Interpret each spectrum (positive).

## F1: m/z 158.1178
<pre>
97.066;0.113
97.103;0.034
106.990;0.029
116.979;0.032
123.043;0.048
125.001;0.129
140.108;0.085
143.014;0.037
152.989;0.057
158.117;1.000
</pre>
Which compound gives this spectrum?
Mass differences fit H2O to 140.108. Likely formula C8H15NO2 ([M+H]+, ion C8H16NO2+). RT 2.4 min.

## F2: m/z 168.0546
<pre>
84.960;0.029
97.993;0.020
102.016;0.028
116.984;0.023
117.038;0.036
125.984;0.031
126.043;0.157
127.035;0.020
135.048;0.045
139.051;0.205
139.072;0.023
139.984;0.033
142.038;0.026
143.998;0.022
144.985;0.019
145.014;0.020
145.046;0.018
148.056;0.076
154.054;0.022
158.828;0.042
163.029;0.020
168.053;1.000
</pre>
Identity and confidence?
Mass differences fit C2H2O to 126.043. RT 2.3 min.

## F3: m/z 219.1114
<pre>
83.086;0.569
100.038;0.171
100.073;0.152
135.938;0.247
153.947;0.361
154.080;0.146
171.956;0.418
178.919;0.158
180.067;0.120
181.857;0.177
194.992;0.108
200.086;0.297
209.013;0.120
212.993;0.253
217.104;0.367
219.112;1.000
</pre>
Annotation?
Ion formula probably C12H15N2O2+. This scan alone may not settle the call. RT 1.5 min.

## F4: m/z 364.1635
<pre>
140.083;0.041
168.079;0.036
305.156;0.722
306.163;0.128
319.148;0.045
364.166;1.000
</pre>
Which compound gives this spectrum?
Ion formula probably C21H22N3O3+. This scan alone may not settle the call. RT 2.5 min.

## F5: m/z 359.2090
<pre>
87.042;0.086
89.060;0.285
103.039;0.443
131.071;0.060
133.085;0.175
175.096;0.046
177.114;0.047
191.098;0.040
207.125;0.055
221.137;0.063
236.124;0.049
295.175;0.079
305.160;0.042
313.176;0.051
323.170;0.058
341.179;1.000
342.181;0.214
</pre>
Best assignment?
Likely magnesium adduct ion: MgC17H35O4S+. RT 2.5 min.

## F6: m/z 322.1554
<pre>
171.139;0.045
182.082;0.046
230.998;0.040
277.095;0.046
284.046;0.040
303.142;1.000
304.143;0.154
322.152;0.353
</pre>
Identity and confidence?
Ion formula probably C19H20N3O2+. This scan alone may not settle the call. RT 2.1 min.

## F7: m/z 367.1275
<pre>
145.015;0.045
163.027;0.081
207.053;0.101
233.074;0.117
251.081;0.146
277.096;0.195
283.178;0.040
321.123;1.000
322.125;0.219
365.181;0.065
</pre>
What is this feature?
Ion formula probably C20H19N2O5+. This scan alone may not settle the call. RT 2.3 min.

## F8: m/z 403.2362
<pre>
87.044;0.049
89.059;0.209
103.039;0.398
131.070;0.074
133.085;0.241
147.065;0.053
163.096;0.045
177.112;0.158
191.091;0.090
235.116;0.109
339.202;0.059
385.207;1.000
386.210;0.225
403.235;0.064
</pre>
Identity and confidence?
Likely magnesium adduct ion: MgC14H36N4O6Na+. RT 2.6 min.

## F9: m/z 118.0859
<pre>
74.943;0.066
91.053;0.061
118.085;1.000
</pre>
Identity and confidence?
Ion formula C5H12NO2+; adduct and structure open. This scan alone may not settle the call. RT 1.8 min.

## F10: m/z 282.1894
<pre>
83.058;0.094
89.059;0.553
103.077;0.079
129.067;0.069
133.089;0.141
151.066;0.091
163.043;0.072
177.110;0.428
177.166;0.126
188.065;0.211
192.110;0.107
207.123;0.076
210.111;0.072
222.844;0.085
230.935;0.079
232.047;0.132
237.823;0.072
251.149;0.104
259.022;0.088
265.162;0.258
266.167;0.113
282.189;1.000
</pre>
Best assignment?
Mass differences fit NH3 to 265.162. Ion formula probably C12H28NO6+. This scan alone may not settle the call. RT 2.5 min.

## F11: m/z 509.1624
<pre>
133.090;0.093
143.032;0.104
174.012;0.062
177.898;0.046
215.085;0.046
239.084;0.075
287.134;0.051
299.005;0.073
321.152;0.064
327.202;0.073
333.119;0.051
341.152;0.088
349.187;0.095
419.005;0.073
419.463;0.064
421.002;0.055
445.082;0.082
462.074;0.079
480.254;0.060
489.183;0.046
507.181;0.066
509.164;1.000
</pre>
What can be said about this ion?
Ion formula probably C22H30NaO12+. This scan alone may not settle the call. RT 2.3 min.

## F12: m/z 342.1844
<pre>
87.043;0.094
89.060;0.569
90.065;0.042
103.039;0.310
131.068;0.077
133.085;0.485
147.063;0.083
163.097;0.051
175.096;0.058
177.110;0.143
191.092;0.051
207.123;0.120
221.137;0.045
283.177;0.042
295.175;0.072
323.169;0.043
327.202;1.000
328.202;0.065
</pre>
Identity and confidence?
Likely magnesium adduct ion: MgC18H28N3S+. RT 2.5 min.

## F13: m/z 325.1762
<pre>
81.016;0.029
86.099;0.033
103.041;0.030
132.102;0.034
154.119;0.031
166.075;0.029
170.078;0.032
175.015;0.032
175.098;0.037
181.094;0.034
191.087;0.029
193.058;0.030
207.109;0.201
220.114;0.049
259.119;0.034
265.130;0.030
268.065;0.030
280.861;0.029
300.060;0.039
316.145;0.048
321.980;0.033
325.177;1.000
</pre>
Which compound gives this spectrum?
Ion formula probably C16H25N2O5+. This scan alone may not settle the call. RT 2.3 min.

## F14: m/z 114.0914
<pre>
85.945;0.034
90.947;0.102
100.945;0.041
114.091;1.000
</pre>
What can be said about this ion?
Ion formula C6H12NO+; adduct and structure open. RT 1.8 min.

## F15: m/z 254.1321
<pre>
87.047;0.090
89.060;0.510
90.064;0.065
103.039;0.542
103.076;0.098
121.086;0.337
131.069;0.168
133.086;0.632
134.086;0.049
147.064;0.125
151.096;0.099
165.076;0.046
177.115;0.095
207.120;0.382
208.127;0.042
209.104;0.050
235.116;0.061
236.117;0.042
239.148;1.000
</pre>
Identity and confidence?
Not annotated. RT 2.0 min.

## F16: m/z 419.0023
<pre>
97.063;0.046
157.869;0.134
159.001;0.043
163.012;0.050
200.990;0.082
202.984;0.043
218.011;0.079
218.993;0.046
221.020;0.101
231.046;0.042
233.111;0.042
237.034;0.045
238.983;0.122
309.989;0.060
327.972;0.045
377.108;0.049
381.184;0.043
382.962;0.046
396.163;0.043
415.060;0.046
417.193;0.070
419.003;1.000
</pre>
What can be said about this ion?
Ion formula probably C12H19Cl3NaO8+. RT 2.5 min.

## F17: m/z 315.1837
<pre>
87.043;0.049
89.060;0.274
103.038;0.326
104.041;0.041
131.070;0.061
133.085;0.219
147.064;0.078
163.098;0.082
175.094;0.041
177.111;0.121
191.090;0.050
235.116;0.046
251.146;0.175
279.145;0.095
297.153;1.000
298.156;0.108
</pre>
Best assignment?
Likely magnesium adduct ion: MgC15H31O3S+. RT 2.3 min.

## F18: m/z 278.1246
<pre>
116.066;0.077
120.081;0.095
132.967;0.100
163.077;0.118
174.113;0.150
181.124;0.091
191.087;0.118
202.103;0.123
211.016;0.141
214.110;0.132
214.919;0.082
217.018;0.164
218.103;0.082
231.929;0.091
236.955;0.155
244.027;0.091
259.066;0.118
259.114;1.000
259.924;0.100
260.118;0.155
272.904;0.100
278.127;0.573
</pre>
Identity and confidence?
Ion formula probably C12H16N5O3+. This ion alone may not settle the call. RT 1.9 min.

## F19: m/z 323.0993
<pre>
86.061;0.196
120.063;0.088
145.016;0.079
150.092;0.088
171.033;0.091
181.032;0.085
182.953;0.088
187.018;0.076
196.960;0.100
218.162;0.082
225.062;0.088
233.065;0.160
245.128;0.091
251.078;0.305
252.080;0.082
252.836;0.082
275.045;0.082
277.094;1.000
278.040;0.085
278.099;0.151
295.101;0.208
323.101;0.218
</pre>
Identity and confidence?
Mass differences fit CH2O2 to 277.094. Tentatively CC(C)(C)c1onc(OCP(=O)(O)O)c1CC(N)C(=O)O (C11H19N2O7P, [M+H]+). This scan alone may not settle the call. RT 2.0 min.
Ranked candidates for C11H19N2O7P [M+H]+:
CC(C)(C)c1onc(OCP(=O)(O)O)c1CC(N)C(=O)O, p=51%
other, p=49%

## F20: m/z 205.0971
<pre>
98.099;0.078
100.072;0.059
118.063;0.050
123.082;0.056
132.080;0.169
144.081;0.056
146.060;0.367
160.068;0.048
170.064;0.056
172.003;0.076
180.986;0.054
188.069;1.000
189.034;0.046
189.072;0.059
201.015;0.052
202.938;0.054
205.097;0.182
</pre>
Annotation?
Mass differences fit NH3 to 188.069. Likely Tryptophan, NC(Cc1c[nH]c2ccccc12)C(=O)O (C11H12N2O2, [M+H]+). Class: Indoles and derivatives. This scan alone may not settle the call. RT 1.8 min.
Ranked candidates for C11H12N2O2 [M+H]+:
Tryptophan, NC(Cc1c[nH]c2ccccc12)C(=O)O, p=84%
other, p=16%

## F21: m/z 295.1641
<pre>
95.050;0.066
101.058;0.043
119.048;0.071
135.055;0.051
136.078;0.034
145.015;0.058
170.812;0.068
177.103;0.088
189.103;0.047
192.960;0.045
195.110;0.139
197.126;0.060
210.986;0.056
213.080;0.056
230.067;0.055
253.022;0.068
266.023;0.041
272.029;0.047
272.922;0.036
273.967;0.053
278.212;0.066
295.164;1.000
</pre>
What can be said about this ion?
Ion formula probably C15H23N2O4+. This scan alone may not settle the call. RT 2.4 min.

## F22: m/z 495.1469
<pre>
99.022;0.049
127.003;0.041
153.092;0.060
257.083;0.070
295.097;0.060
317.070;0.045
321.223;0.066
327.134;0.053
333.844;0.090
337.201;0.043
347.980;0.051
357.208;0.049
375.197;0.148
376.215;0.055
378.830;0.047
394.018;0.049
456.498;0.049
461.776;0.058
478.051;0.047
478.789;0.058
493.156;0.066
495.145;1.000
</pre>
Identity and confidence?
By mass alone: 153.092 C9H13O2+, 127.003 C5H3O4+. RT 2.4 min.

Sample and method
Sample origin: Homo sapiens
Acquired on: maXis
Study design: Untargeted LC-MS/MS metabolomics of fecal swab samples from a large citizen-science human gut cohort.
Clinical group: unhealthy (not otherwise specified)
Material: feces
Extract: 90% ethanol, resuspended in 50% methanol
Title: AmericanGut3K dataset
Tags: Fecal
